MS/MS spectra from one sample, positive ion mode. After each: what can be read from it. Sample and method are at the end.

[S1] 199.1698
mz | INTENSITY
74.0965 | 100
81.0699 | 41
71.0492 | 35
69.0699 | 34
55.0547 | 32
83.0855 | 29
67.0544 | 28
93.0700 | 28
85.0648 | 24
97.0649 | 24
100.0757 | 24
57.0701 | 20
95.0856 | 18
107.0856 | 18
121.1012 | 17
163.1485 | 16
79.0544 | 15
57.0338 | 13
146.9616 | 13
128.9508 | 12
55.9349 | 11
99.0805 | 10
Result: C12H23O2+; most likely C12H22O2 as [M+H]+. No structure assigned. tR 2.6 min.
Peak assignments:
55.0547 C4H7+ (C8H16O2 lost)
57.0338 C3H5O+ (C9H18O lost)
57.0701 C4H9+ (C8H14O2 lost)
67.0544 C5H7+ (C7H16O2 lost)
69.0699 C5H9+ (C7H14O2 lost)
71.0492 C4H7O+ (C8H16O lost)
79.0544 C6H7+ (C6H16O2 lost)
81.0699 C6H9+ (C6H14O2 lost)
83.0855 C6H11+ (C6H12O2 lost)
85.0648 C5H9O+ (C7H14O lost)
93.0700 C7H9+ (C5H14O2 lost)
95.0856 C7H11+ (C5H12O2 lost)
97.0649 C6H9O+ (C6H14O lost)
99.0805 C6H11O+ (C6H12O lost)
107.0856 C8H11+ (C4H12O2 lost)
121.1012 C9H13+ (C3H10O2 lost)
163.1485 C12H19+ (2 H2O lost)

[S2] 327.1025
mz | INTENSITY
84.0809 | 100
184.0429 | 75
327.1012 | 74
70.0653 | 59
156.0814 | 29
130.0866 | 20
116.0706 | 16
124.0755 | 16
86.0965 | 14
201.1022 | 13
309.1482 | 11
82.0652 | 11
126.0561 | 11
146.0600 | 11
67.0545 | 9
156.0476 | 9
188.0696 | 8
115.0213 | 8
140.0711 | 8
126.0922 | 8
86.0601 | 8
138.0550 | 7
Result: Fragments with one fitting formula: 156.0814 C11H10N+, 140.0711 C7H10NO2+, 130.0866 C6H12NO2+, 126.0922 C7H12NO+, 116.0706 C5H10NO2+, 86.0965 C5H12N+, 86.0601 C4H8NO+, 84.0809 C5H10N+, 82.0652 C5H8N+, 70.0653 C4H8N+, 67.0545 C5H7+. Formula candidates: C14H19N2O5S+ 0.15. tR 3.5 min.

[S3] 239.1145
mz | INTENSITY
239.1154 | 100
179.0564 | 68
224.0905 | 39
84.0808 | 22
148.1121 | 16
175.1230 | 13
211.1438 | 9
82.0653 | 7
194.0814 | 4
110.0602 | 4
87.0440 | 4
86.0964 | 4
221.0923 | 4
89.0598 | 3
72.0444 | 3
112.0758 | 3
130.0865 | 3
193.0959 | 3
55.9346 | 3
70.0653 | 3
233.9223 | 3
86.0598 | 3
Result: Tentative composition C10H15N4O3+. tR 1.1 min.
Peak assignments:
72.0444 C3H6NO+ (C7H9N3O2 lost)
82.0653 C5H8N+ (C5H7N3O3 lost)
84.0808 C5H10N+ (C5H5N3O3 lost)
86.0964 C5H12N+ (C5H3N3O3 lost)
87.0440 C4H7O2+ (C6H8N4O lost)
89.0598 C4H9O2+ (C6H6N4O lost)
110.0602 C6H8NO+ (C4H7N3O2 lost)
112.0758 C6H10NO+ (C4H5N3O2 lost)
130.0865 C6H12NO2+ (C4H3N3O lost)
179.0564 C7H7N4O2+ (C3H8O lost)
224.0905 C9H12N4O3+•
239.1154 C10H15N4O3+ precursor

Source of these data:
Source: Mus musculus
Acquired on: Q Exactive
Sample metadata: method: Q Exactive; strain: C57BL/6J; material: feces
Dataset: Hyperglycemic Gut Antibiotic Resilience
Repository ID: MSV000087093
